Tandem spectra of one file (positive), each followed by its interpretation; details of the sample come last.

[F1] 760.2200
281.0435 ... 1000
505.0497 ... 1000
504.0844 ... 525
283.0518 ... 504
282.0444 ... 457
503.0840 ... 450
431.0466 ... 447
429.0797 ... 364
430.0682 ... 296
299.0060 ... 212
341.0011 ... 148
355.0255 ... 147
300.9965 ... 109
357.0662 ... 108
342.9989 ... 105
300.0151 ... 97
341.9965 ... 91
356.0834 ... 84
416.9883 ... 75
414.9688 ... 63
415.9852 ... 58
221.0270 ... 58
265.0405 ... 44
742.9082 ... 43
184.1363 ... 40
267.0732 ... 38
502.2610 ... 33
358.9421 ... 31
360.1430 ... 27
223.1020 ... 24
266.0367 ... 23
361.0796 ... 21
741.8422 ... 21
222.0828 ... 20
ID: Reads as siloxane background ion. This scan alone may not settle the call. Elutes at 22.5 min.

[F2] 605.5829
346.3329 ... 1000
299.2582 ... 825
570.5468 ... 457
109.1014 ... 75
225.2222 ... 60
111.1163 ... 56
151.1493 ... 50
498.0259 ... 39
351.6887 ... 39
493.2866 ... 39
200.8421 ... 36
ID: Reads as inorganic or metal-containing ion. This scan alone may not settle the call. Elutes at 22.6 min.

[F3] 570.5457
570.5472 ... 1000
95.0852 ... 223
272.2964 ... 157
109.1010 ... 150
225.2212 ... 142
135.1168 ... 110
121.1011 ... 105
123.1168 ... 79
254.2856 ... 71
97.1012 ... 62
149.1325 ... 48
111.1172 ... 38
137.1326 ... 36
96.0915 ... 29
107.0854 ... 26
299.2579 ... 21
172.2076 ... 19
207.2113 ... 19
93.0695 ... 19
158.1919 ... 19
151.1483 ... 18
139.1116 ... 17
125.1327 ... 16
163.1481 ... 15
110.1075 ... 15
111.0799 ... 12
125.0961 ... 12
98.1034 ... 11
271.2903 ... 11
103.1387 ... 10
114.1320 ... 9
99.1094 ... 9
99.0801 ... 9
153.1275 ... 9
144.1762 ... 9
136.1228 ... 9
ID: Fragments with one fitting formula: 163.1481 C12H19+, 151.1483 C11H19+, 149.1325 C11H17+, 139.1116 C9H15O+, 137.1326 C10H17+, 135.1168 C10H15+, 125.1327 C9H17+, 125.0961 C8H13O+, 123.1168 C9H15+, 121.1011 C9H13+, 111.1172 C8H15+, 109.1010 C8H13+, 107.0854 C8H11+, 97.1012 C7H13+, 95.0852 C7H11+, 93.0695 C7H9+. Elutes at 22.6 min.

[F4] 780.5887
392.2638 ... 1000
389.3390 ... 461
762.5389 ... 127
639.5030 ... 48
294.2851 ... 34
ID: Ion formula probably C45H83NO7P+. Elutes at 22.6 min.

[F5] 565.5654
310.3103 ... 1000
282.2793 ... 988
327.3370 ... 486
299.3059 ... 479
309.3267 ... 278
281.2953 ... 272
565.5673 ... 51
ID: Likely N-[2-(hexadecanoylamino)ethyl]octadecanamide, CCCCCCCCCCCCCCCCCC(=O)NCCNC(=O)CCCCCCCCCCCCCCC or a close isomer (C36H72N2O2, [M+H]+). Likely class: Fatty Acyls. Elutes at 22.7 min.
Chance of each structure for C36H72N2O2 [M+H]+: N-[2-(hexadecanoylamino)ethyl]octadecanamide, CCCCCCCCCCCCCCCCCC(=O)NCCNC(=O)CCCCCCCCCCCCCCC 73%; none of these 27%
Assigned peaks: 565.5673: C36H73N2O2+ (precursor); 327.3370: C20H43N2O+; 310.3103: C20H40NO+; 309.3267: C20H41N2+; 299.3059: C18H39N2O+; 282.2793: C18H36NO+; 281.2953: C18H37N2+

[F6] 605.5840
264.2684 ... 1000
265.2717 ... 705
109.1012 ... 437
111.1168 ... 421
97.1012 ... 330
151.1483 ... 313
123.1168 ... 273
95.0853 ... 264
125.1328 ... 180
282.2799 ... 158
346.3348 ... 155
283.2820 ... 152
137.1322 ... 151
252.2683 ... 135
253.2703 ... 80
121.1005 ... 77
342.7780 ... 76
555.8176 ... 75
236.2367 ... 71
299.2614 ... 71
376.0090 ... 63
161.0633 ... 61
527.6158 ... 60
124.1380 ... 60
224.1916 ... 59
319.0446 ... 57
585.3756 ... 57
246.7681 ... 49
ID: Fragments with one fitting formula: 151.1483 C11H19+, 137.1322 C10H17+, 125.1328 C9H17+, 123.1168 C9H15+, 121.1005 C9H13+, 111.1168 C8H15+, 109.1012 C8H13+, 97.1012 C7H13+, 95.0853 C7H11+. Elutes at 22.7 min.

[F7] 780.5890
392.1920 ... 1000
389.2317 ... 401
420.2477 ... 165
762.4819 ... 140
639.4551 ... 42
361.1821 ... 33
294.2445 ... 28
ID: Ion formula probably C45H83NO7P+. This scan alone may not settle the call. Elutes at 22.8 min.

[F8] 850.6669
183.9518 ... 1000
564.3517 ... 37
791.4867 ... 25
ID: Ion formula probably C50H93NO7P+. This scan alone may not settle the call. Some main peaks are unassigned, so the spectrum may be mixed. Elutes at 22.8 min.

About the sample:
Organism or sample type: Homo sapiens
Acquired on: LTQ Velos ETD
Sample: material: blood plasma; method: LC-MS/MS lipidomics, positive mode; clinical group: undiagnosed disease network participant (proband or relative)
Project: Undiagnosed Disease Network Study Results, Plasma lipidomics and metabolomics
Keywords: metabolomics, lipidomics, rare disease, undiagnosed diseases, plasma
